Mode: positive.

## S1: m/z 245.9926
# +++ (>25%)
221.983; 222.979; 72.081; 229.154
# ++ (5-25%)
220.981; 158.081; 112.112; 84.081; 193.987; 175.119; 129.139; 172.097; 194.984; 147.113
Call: No annotation. tR 0.2 min.

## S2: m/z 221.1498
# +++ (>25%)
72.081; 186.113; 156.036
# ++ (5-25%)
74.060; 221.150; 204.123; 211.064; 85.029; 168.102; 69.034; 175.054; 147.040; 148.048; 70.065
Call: Best ion formula, uncertain: C9H21N2O4+. Confidence 0.66. tR 0.3 min.
Peak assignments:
  m/z 221.150 precursor
  m/z 204.123 C9H18NO4+ (loss of NH3)
  m/z 186.113 C9H16NO3+ (loss of H2O + NH3)
  m/z 168.102 C9H14NO2+ (loss of 2 H2O + NH3)
  m/z 85.029 C4H5O2+ (loss of C5H16N2O2)
  m/z 74.060 C3H8NO+ (loss of C6H13NO3)
  m/z 72.081 C4H10N+ (loss of C5H11NO4)
  m/z 70.065 C4H8N+ (loss of C5H13NO4)
  m/z 69.034 C4H5O+ (loss of C5H16N2O3)

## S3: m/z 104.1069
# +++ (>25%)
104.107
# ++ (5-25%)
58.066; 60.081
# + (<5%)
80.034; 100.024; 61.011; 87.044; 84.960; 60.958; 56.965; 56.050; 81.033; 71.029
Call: [M]+ of C5H14NO, probably Choline, C[N+](C)(C)CCO. Confidence 0.83. tR 0.3 min.
Structure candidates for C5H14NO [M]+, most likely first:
  Choline, C[N+](C)(C)CCO, p=0.83
  none of these, p=0.17
Peak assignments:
  m/z 104.107 precursor
  m/z 60.081 C3H10N+ protonated trimethylamine
  m/z 58.066 C3H8N+ dimethyliminium
  m/z 56.050 C3H6N+ (loss of C2H8O)

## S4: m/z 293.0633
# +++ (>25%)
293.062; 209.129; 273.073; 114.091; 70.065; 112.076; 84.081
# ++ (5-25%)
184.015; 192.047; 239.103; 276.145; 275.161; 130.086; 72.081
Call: Low-mass fragments fit 130.086 C6H12NO2+, 114.091 C6H12NO+, 112.076 C6H10NO+, 84.081 C5H10N+, 72.081 C4H10N+, 70.065 C4H8N+. Possible markers: 84.081 (lysine or pipecolate immonium), 70.065 (proline immonium). tR 0.3 min.

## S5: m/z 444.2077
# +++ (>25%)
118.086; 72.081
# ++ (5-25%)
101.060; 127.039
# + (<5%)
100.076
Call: Candidate ion formulas, none certain: C17H34NO12+ 0.81. If C17H34NO12+: fragments: 127.039 C6H7O3+, 101.060 C5H9O2+. tR 0.3 min.

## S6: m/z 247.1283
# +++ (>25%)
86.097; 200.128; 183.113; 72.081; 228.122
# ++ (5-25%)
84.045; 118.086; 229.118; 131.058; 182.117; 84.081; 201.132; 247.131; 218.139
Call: [M+H]+ of C10H18N2O5; a weak lead is aspartylleucine, CC(C)CC(NC(=O)C(N)CC(=O)O)C(=O)O or something close to it. Confidence 0.57. tR 0.4 min.
Peak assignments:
  m/z 247.131 precursor
  m/z 229.118 C10H17N2O4+ (loss of H2O)
  m/z 183.113 C9H15N2O2+ (loss of CH2O2 + H2O)
  m/z 118.086 C5H12NO2+ (loss of C5H7NO3)
  m/z 86.097 C5H12N+ (loss of C5H7NO5)
  m/z 84.081 C5H10N+ (loss of C5H9NO5)
  m/z 84.045 C4H6NO+ (loss of C6H13NO4)
  m/z 72.081 C4H10N+ (loss of C6H9NO5)

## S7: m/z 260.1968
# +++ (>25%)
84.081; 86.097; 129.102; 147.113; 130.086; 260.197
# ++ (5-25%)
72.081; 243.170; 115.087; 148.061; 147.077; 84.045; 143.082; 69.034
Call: Likely formula C12H25N3O3 ([M+H]+, ion C12H26N3O3+). Confidence 0.95. tR 0.4 min.
Structure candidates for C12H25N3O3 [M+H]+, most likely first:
  isoleucyl-lysine, CCC(C)C(N)C(=O)NC(CCCCN)C(=O)O, p=0.20
  leucyllysine, CC(C)CC(N)C(=O)NC(CCCCN)C(=O)O, p=0.12
  none of these, p=0.68
Peak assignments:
  m/z 260.197 precursor
  m/z 243.170 C12H23N2O3+ (loss of NH3)
  m/z 147.113 C6H15N2O2+ (loss of C6H11NO)
  m/z 147.077 C5H11N2O3+ (loss of C7H15N)
  m/z 143.082 C6H11N2O2+ (loss of C6H15NO)
  m/z 130.086 C6H12NO2+ (loss of C6H14N2O)
  m/z 129.102 C6H13N2O+ (loss of C6H13NO2)
  m/z 115.087 C5H11N2O+ (loss of C7H15NO2)
  m/z 86.097 C5H12N+ (loss of C7H14N2O3)
  m/z 84.081 C5H10N+ (loss of C7H16N2O3)
  m/z 84.045 C4H6NO+ (loss of C8H20N2O2)
  m/z 72.081 C4H10N+ (loss of C8H16N2O3)
  m/z 69.034 C4H5O+ (loss of C8H21N3O2)

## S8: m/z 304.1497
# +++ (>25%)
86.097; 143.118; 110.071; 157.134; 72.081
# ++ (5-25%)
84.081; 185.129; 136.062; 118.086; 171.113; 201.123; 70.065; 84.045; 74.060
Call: Likely formula C12H21N3O6 ([M+H]+, ion C12H22N3O6+). Confidence 0.89. tR 0.5 min.
Peak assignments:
  m/z 201.123 C9H17N2O3+ (loss of C3H5NO3)
  m/z 185.129 C9H17N2O2+ (loss of C3H5NO4)
  m/z 171.113 C8H15N2O2+ (loss of C4H7NO4)
  m/z 157.134 C8H17N2O+ (loss of C4H5NO5)
  m/z 143.118 C7H15N2O+ (loss of C5H7NO5)
  m/z 118.086 C5H12NO2+ (loss of C7H10N2O4)
  m/z 110.071 C5H8N3+ (loss of C7H14O6)
  m/z 86.097 C5H12N+
  m/z 84.081 C5H10N+
  m/z 84.045 C4H6NO+
  m/z 74.060 C3H8NO+
  m/z 72.081 C4H10N+
  m/z 70.065 C4H8N+

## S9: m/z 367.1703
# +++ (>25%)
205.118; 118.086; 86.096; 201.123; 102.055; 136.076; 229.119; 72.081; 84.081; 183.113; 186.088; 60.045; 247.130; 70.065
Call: Likely formula C14H26N2O9 ([M+H]+, ion C14H27N2O9+). Confidence 0.76. tR 0.5 min.
Peak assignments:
  m/z 247.130 C10H19N2O5+ (loss of C4H8O4)
  m/z 229.119 C10H17N2O4+ (loss of C4H10O5)
  m/z 205.118 C8H17N2O4+ (loss of C6H10O5)
  m/z 201.123 C9H17N2O3+ (loss of C5H10O6)
  m/z 183.113 C9H15N2O2+ (loss of C5H12O7)
  m/z 136.076 C8H10NO+
  m/z 118.086 C5H12NO2+
  m/z 102.055 C4H8NO2+
  m/z 86.096 C5H12N+
  m/z 84.081 C5H10N+
  m/z 72.081 C4H10N+
  m/z 70.065 C4H8N+
  m/z 60.045 C2H6NO+

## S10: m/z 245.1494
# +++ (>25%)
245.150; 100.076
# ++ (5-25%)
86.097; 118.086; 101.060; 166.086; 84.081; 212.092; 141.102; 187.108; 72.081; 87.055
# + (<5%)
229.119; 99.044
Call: The ion is C11H21N2O4+. A better scan would help confirm this. Confidence 0.96. tR 0.5 min.
Peak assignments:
  m/z 245.150 precursor
  m/z 229.119 C10H17N2O4+ (loss of CH4)
  m/z 187.108 C8H15N2O3+ (loss of C3H6O)
  m/z 166.086 C9H12NO2+ (loss of C2H9NO2)
  m/z 141.102 C7H13N2O+ (loss of C4H8O3)
  m/z 118.086 C5H12NO2+ (loss of C6H9NO2)
  m/z 101.060 C5H9O2+ (loss of C6H12N2O2)
  m/z 100.076 C5H10NO+ (loss of C6H11NO3)
  m/z 99.044 C5H7O2+ (loss of C6H14N2O2)
  m/z 87.055 C3H7N2O+ (loss of C8H14O3)
  m/z 86.097 C5H12N+ (loss of C6H9NO4)
  m/z 84.081 C5H10N+ (loss of C6H11NO4)
  m/z 72.081 C4H10N+ (loss of C7H11NO4)

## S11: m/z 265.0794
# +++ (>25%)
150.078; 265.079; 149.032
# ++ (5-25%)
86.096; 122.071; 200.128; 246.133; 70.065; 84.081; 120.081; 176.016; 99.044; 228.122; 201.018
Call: The ion is C10H14N2NaO5+. tR 0.5 min.

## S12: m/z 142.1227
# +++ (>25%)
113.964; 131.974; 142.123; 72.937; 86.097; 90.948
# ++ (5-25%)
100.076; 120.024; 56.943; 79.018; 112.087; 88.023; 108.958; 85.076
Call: The ion is C8H16NO+. This ion alone may not settle the call. Some main peaks are unassigned, so the spectrum may be mixed. tR 0.5 min.

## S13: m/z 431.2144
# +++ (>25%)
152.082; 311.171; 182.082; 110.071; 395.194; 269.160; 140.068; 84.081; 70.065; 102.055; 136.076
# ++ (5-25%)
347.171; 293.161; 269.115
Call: Neutral losses: 2 H2O to 395.194. Low-mass fragments fit 152.082 C7H10N3O+, 110.071 C5H8N3+, 102.055 C4H8NO2+, 84.081 C5H10N+, 70.065 C4H8N+. Possible markers: 110.071 (histidine immonium), 84.081 (lysine or pipecolate immonium), 70.065 (proline immonium). Candidate ion formulas, none certain: C18H31N4O8+ 0.15. tR 0.5 min.

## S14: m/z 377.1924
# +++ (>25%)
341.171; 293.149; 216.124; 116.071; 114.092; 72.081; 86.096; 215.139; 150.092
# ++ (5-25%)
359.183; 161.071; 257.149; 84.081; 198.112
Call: Likely formula C16H28N2O8 ([M+H]+, ion C16H29N2O8+). Confidence 0.89. tR 0.6 min.
Structure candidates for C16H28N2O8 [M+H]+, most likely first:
  CC(C)C(NCC(=O)C(O)C(O)C(O)CO)C(=O)N1CCCC1C(=O)O (in silico), p=0.09
  CC(C)C(NCC1(O)OC(CO)C(O)C1O)C(=O)N1CCCC1C(=O)O (in silico), p=0.05
  none of these, p=0.86
Peak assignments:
  m/z 359.183 C16H27N2O7+ (loss of H2O)
  m/z 341.171 C16H25N2O6+ (loss of 2 H2O)
  m/z 293.149 C15H21N2O4+ (loss of CH8O4)
  m/z 257.149 C12H21N2O4+ (loss of C4H8O4)
  m/z 216.124 C10H18NO4+ (loss of C6H11NO4)
  m/z 215.139 C10H19N2O3+ (loss of C6H10O5)
  m/z 198.112 C10H16NO3+ (loss of C6H13NO5)
  m/z 161.071 C9H9N2O+
  m/z 150.092 C9H12NO+
  m/z 116.071 C5H10NO2+
  m/z 114.092 C6H12NO+
  m/z 86.096 C5H12N+
  m/z 84.081 C5H10N+
  m/z 72.081 C4H10N+

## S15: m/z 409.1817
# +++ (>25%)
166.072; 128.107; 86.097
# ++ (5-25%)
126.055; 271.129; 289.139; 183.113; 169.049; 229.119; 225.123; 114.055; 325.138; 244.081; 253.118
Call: Likely formula C16H28N2O10 ([M+H]+, ion C16H29N2O10+). A better scan would help confirm this. Confidence 0.75. tR 0.6 min.
Peak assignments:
  m/z 325.138 C15H21N2O6+ (loss of CH8O4)
  m/z 289.139 C12H21N2O6+ (loss of C4H8O4)
  m/z 271.129 C12H19N2O5+ (loss of C4H10O5)
  m/z 244.081 C10H14NO6+ (loss of C6H15NO4)
  m/z 229.119 C10H17N2O4+ (loss of C6H12O6)
  m/z 225.123 C11H17N2O3+ (loss of C5H12O7)
  m/z 183.113 C9H15N2O2+
  m/z 169.049 C8H9O4+
  m/z 128.107 C7H14NO+
  m/z 126.055 C6H8NO2+
  m/z 114.055 C5H8NO2+
  m/z 86.097 C5H12N+

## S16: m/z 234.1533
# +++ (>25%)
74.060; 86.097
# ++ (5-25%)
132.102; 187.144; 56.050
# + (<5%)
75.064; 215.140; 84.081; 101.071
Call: [M+H]+ of C10H20N2O4; a weak lead is Ile-Thr, CCC(C)C(N)C(=O)NC(C(=O)O)C(C)O or something close to it. The selected precursor is its M+1 isotope peak. Confidence 0.50. tR 0.6 min.

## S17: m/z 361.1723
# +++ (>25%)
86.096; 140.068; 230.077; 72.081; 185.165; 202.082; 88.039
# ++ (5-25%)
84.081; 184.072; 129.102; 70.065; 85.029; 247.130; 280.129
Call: Likely formula C14H24N4O7 ([M+H]+, ion C14H25N4O7+). Confidence 0.96. tR 0.6 min.
Structure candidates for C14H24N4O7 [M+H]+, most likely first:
  Asn-Asp-Ile, CCC(C)C(NC(=O)C(CC(=O)O)NC(=O)C(N)CC(N)=O)C(=O)O, p=0.10
  none of these, p=0.90
Peak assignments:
  m/z 280.129 C13H18N3O4+ (loss of CH7NO3)
  m/z 247.130 C10H19N2O5+ (loss of C4H6N2O2)
  m/z 230.077 C8H12N3O5+ (loss of C6H13NO2)
  m/z 202.082 C7H12N3O4+ (loss of C7H13NO3)
  m/z 185.165 C10H21N2O+ (loss of C4H4N2O6)
  m/z 184.072 C7H10N3O3+ (loss of C7H15NO4)
  m/z 129.102 C6H13N2O+
  m/z 88.039 C3H6NO2+
  m/z 86.096 C5H12N+
  m/z 85.029 C4H5O2+
  m/z 84.081 C5H10N+
  m/z 72.081 C4H10N+
  m/z 70.065 C4H8N+

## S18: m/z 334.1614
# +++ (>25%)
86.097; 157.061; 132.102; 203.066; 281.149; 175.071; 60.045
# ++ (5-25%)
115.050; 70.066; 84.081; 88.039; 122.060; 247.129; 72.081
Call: [M+H]+ of C13H23N3O7; a weak lead is Ser-Asp-Leu, CC(C)CC(NC(=O)C(CC(=O)O)NC(=O)C(N)CO)C(=O)O or something close to it. Confidence 0.51. tR 0.6 min.
Structure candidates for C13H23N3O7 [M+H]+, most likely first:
  Ser-Asp-Leu, CC(C)CC(NC(=O)C(CC(=O)O)NC(=O)C(N)CO)C(=O)O, p=0.23
  Ser-Asp-Ile, CCC(C)C(NC(=O)C(CC(=O)O)NC(=O)C(N)CO)C(=O)O, p=0.08
  none of these, p=0.69
Peak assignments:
  m/z 247.129 C10H19N2O5+ (loss of C3H5NO2)
  m/z 203.066 C7H11N2O5+ (loss of C6H13NO2)
  m/z 175.071 C6H11N2O4+ (loss of C7H13NO3)
  m/z 157.061 C6H9N2O3+ (loss of C7H15NO4)
  m/z 132.102 C6H14NO2+
  m/z 122.060 C7H8NO+
  m/z 115.050 C4H7N2O2+
  m/z 88.039 C3H6NO2+
  m/z 86.097 C5H12N+
  m/z 84.081 C5H10N+
  m/z 72.081 C4H10N+
  m/z 70.066 C4H8N+
  m/z 60.045 C2H6NO+

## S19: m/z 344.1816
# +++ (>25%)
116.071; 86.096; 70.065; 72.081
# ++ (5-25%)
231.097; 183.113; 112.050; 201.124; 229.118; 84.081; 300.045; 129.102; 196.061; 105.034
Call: [M+H]+ of C15H25N3O6; a weak lead is Leu-Asp-Pro, CC(C)CC(N)C(=O)NC(CC(=O)O)C(=O)N1CCCC1C(=O)O or something close to it. Confidence 0.51. tR 0.6 min.
Structure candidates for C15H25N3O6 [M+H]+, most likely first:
  Leu-Asp-Pro, CC(C)CC(N)C(=O)NC(CC(=O)O)C(=O)N1CCCC1C(=O)O, p=0.17
  Ile-Asp-Pro, CCC(C)C(N)C(=O)NC(CC(=O)O)C(=O)N1CCCC1C(=O)O, p=0.08
  none of these, p=0.75
Peak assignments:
  m/z 231.097 C9H15N2O5+ (loss of C6H11NO)
  m/z 229.118 C10H17N2O4+ (loss of C5H9NO2)
  m/z 201.124 C9H17N2O3+ (loss of C6H9NO3)
  m/z 196.061 C9H10NO4+ (loss of C6H16N2O2)
  m/z 183.113 C9H15N2O2+ (loss of C6H11NO4)
  m/z 129.102 C6H13N2O+
  m/z 116.071 C5H10NO2+
  m/z 112.050 C4H6N3O+
  m/z 105.034 C7H5O+
  m/z 86.096 C5H12N+
  m/z 84.081 C5H10N+
  m/z 72.081 C4H10N+
  m/z 70.065 C4H8N+

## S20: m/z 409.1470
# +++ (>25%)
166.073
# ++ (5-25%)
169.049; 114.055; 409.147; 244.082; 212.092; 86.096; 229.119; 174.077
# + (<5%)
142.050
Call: Low-mass fragments fit 114.055 C5H8NO2+, 86.096 C5H12N+. tR 0.7 min.

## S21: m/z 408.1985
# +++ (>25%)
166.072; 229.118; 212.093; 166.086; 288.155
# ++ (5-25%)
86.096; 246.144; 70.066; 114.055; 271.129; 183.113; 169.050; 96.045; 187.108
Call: Best ion formula, uncertain: C16H30N3O9+. Confidence 0.59. tR 0.7 min.
Peak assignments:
  m/z 288.155 C12H22N3O5+ (loss of C4H8O4)
  m/z 271.129 C12H19N2O5+ (loss of C4H11NO4)
  m/z 246.144 C10H20N3O4+ (loss of C6H10O5)
  m/z 229.118 C10H17N2O4+ (loss of C6H13NO5)
  m/z 212.093 C10H14NO4+ (loss of C6H16N2O5)
  m/z 187.108 C8H15N2O3+
  m/z 183.113 C9H15N2O2+
  m/z 169.050 C8H9O4+
  m/z 166.086 C9H12NO2+
  m/z 114.055 C5H8NO2+
  m/z 96.045 C5H6NO+
  m/z 86.096 C5H12N+
  m/z 70.066 C4H8N+

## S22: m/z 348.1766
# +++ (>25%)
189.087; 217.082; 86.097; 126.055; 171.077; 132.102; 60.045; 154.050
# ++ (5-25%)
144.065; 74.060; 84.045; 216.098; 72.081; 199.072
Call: [M+H]+ of C14H25N3O7; a weak lead is Ser-Glu-Ile, CCC(C)C(NC(=O)C(CCC(=O)O)NC(=O)C(N)CO)C(=O)O or something close to it. Confidence 0.52. tR 0.7 min.
Structure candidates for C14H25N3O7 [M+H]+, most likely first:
  Ser-Glu-Leu, CC(C)CC(NC(=O)C(CCC(=O)O)NC(=O)C(N)CO)C(=O)O, p=0.24
  Ser-Glu-Ile, CCC(C)C(NC(=O)C(CCC(=O)O)NC(=O)C(N)CO)C(=O)O, p=0.07
  none of these, p=0.69
Peak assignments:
  m/z 217.082 C8H13N2O5+ (loss of C6H13NO2)
  m/z 216.098 C8H14N3O4+ (loss of C6H12O3)
  m/z 199.072 C8H11N2O4+ (loss of C6H15NO3)
  m/z 189.087 C7H13N2O4+ (loss of C7H13NO3)
  m/z 171.077 C7H11N2O3+ (loss of C7H15NO4)
  m/z 154.050 C7H8NO3+ (loss of C7H18N2O4)
  m/z 144.065 C6H10NO3+
  m/z 132.102 C6H14NO2+
  m/z 126.055 C6H8NO2+
  m/z 86.097 C5H12N+
  m/z 84.045 C4H6NO+
  m/z 74.060 C3H8NO+
  m/z 72.081 C4H10N+
  m/z 60.045 C2H6NO+

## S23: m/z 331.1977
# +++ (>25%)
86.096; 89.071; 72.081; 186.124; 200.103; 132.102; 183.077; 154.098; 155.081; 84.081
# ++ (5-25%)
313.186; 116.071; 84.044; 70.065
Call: [M+H]+ of C14H26N4O5; a weak lead is Asn-Val-Val, CC(C)C(NC(=O)C(NC(=O)C(N)CC(N)=O)C(C)C)C(=O)O or something close to it. Confidence 0.51. tR 0.7 min.
Structure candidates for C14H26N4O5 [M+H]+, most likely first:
  Asn-Val-Val, CC(C)C(NC(=O)C(NC(=O)C(N)CC(N)=O)C(C)C)C(=O)O, p=0.35
  Gln-Ala-Leu, CC(C)CC(NC(=O)C(C)NC(=O)C(N)CCC(N)=O)C(=O)O, p=0.04
  none of these, p=0.61
Peak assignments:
  m/z 313.186 C14H25N4O4+ (loss of H2O)
  m/z 200.103 C8H14N3O3+ (loss of C6H13NO2)
  m/z 186.124 C8H16N3O2+ (loss of C6H11NO3)
  m/z 183.077 C8H11N2O3+ (loss of C6H16N2O2)
  m/z 155.081 C7H11N2O2+ (loss of C7H16N2O3)
  m/z 154.098 C7H12N3O+ (loss of C7H15NO4)
  m/z 132.102 C6H14NO2+ (loss of C8H13N3O3)
  m/z 116.071 C5H10NO2+
  m/z 89.071 C3H9N2O+
  m/z 86.096 C5H12N+
  m/z 84.081 C5H10N+
  m/z 84.044 C4H6NO+
  m/z 72.081 C4H10N+
  m/z 70.065 C4H8N+

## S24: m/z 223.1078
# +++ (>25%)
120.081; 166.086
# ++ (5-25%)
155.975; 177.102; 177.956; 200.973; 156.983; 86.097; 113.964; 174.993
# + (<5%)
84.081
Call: [M+H]+ of C11H14N2O3; probably Glycyl-phenylalanine, NCC(=O)NC(Cc1ccccc1)C(=O)O or a near isomer. Confidence 0.88. tR 0.7 min.
Structure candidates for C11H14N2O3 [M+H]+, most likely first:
  Glycyl-phenylalanine, NCC(=O)NC(Cc1ccccc1)C(=O)O, p=0.88
  none of these, p=0.12
Peak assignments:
  m/z 177.102 C10H13N2O+ (loss of CH2O2)
  m/z 166.086 C9H12NO2+ (loss of C2H3NO)
  m/z 120.081 C8H10N+ (loss of C3H5NO3)
  m/z 86.097 C5H12N+ (loss of C6H3NO3)
  m/z 84.081 C5H10N+ (loss of C6H5NO3)

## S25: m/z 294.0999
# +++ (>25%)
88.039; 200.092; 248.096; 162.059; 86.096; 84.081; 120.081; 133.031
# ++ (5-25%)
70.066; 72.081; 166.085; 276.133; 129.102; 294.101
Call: Neutral losses: CH2O2 to 248.096, C5H8O4 to 162.059. Low-mass fragments fit 129.102 C6H13N2O+, 120.081 C8H10N+, 88.039 C3H6NO2+, 86.096 C5H12N+, 84.081 C5H10N+, 72.081 C4H10N+, 70.066 C4H8N+. Possible markers: 120.081 (phenylalanine immonium), 86.096 (leucine or isoleucine immonium), 84.081 (lysine or pipecolate immonium). Candidate ion formulas, none certain: C11H20NO6S+ 0.45. tR 0.7 min.

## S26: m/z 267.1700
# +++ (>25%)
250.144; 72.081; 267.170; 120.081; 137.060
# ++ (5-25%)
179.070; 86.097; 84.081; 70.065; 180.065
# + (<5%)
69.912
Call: [M+H]+ of C14H22N2O3, probably COc1cc(CCC(=O)NCCCCN)ccc1O. Confidence 0.74. tR 0.8 min.
Structure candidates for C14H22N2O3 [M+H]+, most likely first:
  COc1cc(CCC(=O)NCCCCN)ccc1O, p=0.74
  none of these, p=0.26
Peak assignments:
  m/z 267.170 precursor
  m/z 250.144 C14H20NO3+ (loss of NH3)
  m/z 180.065 C9H10NO3+ (loss of C5H13N)
  m/z 179.070 C10H11O3+ from *C(=O)CCc1ccc(O)c(OC)c1
  m/z 137.060 C8H9O2+ from *Cc1ccc(O)c(OC)c1
  m/z 120.081 C8H10N+ (loss of C6H13NO3)
  m/z 86.097 C5H12N+ (loss of C9H11NO3)
  m/z 84.081 C5H10N+ (loss of C9H13NO3)
  m/z 72.081 C4H10N+ from *CCCCN
  m/z 70.065 C4H8N+ (loss of C10H15NO3)

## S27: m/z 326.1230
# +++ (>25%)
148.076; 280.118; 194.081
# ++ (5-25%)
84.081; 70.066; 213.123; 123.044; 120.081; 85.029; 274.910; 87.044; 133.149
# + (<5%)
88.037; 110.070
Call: [M+H]+ of C15H19NO7; a weak lead is O=C(O)CCCC(NC(Cc1ccc(O)cc1)C(=O)O)C(=O)O or something close to it. Likely class: Carboxylic acids and derivatives. Confidence 0.57. tR 0.8 min.
Structure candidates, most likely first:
  O=C(O)CCCC(NC(Cc1ccc(O)cc1)C(=O)O)C(=O)O as [M+H]+, p=0.35
  CC(=O)OC(C)C(NC(Cc1ccc(O)cc1)C(=O)O)C(=O)O as [M+H]+, p=0.04
  N-Fructosyl tyrosine, O=C(O)C(Cc1ccc(O)cc1)NCC1(O)OC(CO)C(O)C1O as [M+H-H2O]+, p=0.03
  none of these, p=0.58
Peak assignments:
  m/z 280.118 C14H18NO5+ (loss of CH2O2)
  m/z 194.081 C10H12NO3+ (loss of C5H8O4)
  m/z 148.076 C9H10NO+ (loss of C6H10O6)
  m/z 123.044 C7H7O2+
  m/z 120.081 C8H10N+
  m/z 87.044 C4H7O2+
  m/z 85.029 C4H5O2+
  m/z 84.081 C5H10N+
  m/z 70.066 C4H8N+

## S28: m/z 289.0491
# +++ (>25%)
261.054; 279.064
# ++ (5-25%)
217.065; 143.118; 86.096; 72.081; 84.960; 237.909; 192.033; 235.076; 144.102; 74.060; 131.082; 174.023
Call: Neutral losses: CO to 261.054. Low-mass fragments fit 131.082 C5H11N2O2+, 86.096 C5H12N+, 74.060 C3H8NO+, 72.081 C4H10N+. Possible markers: 86.096 (leucine or isoleucine immonium). tR 0.8 min.

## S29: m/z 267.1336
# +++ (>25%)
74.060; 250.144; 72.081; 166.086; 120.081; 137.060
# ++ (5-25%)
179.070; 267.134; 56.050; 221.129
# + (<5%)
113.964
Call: [M+H]+ of C13H18N2O4; probably H-Thr-Phe-OH, CC(O)C(N)C(=O)NC(Cc1ccccc1)C(=O)O or a near isomer. Confidence 0.82. tR 0.9 min.
Structure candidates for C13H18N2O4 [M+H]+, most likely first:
  H-Thr-Phe-OH, CC(O)C(N)C(=O)NC(Cc1ccccc1)C(=O)O, p=0.82
  none of these, p=0.18
Peak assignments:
  m/z 267.134 precursor
  m/z 221.129 C12H17N2O2+ (loss of CH2O2)
  m/z 179.070 C10H11O3+ (loss of C3H8N2O)
  m/z 166.086 C9H12NO2+ (loss of C4H7NO2)
  m/z 137.060 C8H9O2+ (loss of C5H10N2O2)
  m/z 120.081 C8H10N+ (loss of C5H9NO4)
  m/z 74.060 C3H8NO+ (loss of C10H11NO3)
  m/z 72.081 C4H10N+ (loss of C9H9NO4)
  m/z 56.050 C3H6N+

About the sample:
Species: Rattus norvegicus
Mass spectrometer: maXis
Study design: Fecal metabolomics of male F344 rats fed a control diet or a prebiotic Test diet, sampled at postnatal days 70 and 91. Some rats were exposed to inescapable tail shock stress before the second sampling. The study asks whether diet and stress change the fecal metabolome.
Sample: method: C18 reverse-phase LC-MS/MS, positive polarity; material: feces
Dataset: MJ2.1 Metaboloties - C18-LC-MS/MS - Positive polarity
